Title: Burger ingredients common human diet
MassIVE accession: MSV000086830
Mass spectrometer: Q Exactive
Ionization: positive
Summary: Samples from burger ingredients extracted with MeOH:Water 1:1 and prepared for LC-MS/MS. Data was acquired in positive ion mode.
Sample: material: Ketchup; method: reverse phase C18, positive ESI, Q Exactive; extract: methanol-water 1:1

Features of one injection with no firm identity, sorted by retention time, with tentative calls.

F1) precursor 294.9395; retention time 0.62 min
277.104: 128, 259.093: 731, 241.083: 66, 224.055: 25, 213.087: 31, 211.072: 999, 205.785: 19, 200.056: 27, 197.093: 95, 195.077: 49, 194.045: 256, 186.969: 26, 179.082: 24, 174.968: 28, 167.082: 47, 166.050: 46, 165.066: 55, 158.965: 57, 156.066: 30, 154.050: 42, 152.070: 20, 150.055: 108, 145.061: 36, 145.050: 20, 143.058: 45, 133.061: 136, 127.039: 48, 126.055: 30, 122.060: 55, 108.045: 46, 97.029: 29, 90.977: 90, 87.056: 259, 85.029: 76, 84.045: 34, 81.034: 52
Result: Formula: undetermined. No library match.

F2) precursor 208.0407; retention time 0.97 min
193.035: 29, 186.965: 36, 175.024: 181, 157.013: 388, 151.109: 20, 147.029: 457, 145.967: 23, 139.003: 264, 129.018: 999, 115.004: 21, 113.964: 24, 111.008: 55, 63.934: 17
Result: Formula: undetermined. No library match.

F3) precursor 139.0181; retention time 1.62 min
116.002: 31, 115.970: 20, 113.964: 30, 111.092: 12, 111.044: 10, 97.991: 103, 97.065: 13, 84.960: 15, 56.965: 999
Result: Likely inorganic or metal-containing ion. A better scan would help confirm this. (p = 0.78)

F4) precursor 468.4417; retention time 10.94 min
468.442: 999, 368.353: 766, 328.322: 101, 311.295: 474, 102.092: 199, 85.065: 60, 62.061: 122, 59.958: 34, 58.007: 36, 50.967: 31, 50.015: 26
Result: [M+H]+ of C29H57NO3; probably CCCCCCCCCCCCCCCCCC(=O)OCCN1C(C)(C)CC(O)CC1(C)C or a near isomer. Likely class: Fatty Acyls. (p = 0.71).
Ranked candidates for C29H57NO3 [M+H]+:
  CCCCCCCCCCCCCCCCCC(=O)OCCN1C(C)(C)CC(O)CC1(C)C 0.71
  not listed 0.29

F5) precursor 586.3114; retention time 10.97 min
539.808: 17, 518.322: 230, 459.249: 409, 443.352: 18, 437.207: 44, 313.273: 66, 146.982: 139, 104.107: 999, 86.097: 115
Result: Formula: undetermined. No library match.

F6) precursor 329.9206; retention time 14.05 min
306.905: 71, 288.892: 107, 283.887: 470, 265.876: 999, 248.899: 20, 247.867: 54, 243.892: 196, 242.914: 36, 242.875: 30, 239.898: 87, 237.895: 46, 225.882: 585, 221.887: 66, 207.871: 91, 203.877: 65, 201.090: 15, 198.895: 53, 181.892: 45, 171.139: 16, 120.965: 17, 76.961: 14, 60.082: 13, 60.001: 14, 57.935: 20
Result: Likely inorganic or metal-containing ion. (p = 0.80)
